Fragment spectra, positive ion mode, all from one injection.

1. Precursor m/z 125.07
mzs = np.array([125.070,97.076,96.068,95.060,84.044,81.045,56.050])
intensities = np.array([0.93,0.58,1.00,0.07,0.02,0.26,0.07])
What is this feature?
Small ions: 97.076 C5H9N2+, 95.060 C5H7N2+, 81.045 C4H5N2+, 56.050 C3H6N+. Formula: undetermined. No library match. tR 10.9 min.

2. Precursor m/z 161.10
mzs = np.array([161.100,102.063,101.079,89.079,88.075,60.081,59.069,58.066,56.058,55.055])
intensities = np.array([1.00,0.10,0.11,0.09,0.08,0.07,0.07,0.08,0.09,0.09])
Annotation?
Ion formula C7H14NO3+; adduct and structure open. The selected precursor is its M+1 isotope peak. tR 10.9 min.

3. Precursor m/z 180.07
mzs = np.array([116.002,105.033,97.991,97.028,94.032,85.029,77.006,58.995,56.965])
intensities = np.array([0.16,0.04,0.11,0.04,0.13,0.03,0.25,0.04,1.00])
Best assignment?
Probably not a sample metabolite as such: calcium adduct ion, CaC8H14NO+. Estimated probability 0.58. tR 10.9 min.

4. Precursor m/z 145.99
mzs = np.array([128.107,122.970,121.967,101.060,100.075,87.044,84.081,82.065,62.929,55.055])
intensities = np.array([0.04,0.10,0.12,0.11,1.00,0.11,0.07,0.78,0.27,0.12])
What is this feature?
Reads as inorganic or metal-containing ion. A better scan would help confirm this. Estimated probability 0.78. tR 10.9 min.

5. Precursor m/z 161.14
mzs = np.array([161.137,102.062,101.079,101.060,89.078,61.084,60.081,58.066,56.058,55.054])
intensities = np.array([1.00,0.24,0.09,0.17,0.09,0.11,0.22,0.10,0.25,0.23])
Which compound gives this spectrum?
Small ions: 60.081 C3H10N+, 58.066 C3H8N+. Formula: undetermined. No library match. tR 10.9 min.

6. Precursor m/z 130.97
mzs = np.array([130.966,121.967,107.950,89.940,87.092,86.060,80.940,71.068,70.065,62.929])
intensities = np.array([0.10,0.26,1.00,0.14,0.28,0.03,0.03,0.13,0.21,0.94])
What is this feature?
Reads as inorganic or metal-containing ion. Estimated probability 0.80. tR 10.9 min.

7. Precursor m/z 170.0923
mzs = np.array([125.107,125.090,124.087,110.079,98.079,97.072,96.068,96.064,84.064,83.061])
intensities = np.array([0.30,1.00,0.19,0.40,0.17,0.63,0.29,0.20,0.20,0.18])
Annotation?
Small ions: 124.087 C6H10N3+, 83.061 C4H7N2+. Formula: undetermined. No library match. tR 10.9 min.

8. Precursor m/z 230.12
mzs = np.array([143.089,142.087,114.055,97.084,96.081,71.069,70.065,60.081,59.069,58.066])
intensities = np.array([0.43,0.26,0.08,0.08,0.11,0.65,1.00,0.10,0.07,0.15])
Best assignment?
Small ions: 142.087 C7H12NO2+, 114.055 C5H8NO2+, 96.081 C6H10N+, 70.065 C4H8N+, 60.081 C3H10N+, 58.066 C3H8N+. Formula: undetermined. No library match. tR 10.9 min.

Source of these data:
Source: Homo sapiens
Mass spectrometer: Q Exactive
Study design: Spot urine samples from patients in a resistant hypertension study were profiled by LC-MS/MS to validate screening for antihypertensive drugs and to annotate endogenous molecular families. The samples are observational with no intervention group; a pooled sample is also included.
This injection: extract: chloroform/methanol/water (1:3:1); clinical group: resistant hypertension patients; material: urine; smoking: NonSmoker; method: pHILIC, Q Exactive, positive mode MS/MS
Title: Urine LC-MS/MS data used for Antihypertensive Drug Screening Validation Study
